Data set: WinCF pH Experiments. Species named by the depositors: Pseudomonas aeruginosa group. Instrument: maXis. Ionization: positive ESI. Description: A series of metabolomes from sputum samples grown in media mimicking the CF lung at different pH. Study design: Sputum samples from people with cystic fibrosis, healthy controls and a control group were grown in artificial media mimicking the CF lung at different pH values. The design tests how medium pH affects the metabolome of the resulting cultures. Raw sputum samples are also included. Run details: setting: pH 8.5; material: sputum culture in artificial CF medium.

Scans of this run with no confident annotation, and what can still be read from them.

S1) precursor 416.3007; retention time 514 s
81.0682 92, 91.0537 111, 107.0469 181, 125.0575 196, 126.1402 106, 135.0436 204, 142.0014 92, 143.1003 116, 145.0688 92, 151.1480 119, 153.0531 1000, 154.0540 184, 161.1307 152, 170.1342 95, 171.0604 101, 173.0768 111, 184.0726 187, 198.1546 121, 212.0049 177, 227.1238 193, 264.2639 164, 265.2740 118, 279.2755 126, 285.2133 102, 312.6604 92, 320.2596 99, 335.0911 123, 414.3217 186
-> Ion formula probably C22H42NO6+. Much of the strong signal is not assigned to this ion.

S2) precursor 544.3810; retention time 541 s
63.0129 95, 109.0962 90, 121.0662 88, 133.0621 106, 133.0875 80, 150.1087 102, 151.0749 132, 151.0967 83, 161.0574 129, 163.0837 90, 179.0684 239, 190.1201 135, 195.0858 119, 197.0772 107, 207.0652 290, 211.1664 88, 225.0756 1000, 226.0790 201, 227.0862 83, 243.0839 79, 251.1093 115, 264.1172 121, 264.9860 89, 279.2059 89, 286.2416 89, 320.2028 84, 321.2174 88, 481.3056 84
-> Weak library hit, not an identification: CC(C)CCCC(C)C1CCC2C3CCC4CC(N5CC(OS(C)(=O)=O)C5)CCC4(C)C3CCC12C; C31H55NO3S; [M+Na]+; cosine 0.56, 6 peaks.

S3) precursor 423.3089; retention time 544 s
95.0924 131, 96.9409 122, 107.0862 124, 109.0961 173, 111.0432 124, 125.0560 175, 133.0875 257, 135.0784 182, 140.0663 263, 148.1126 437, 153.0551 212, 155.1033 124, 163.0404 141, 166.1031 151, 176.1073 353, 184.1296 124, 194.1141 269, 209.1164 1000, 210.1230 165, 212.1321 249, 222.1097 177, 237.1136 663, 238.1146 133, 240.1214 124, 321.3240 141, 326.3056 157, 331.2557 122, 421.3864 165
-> Small ions: 153.0551 C8H9O3+, 148.1126 C10H14N+, 107.0862 C8H11+.
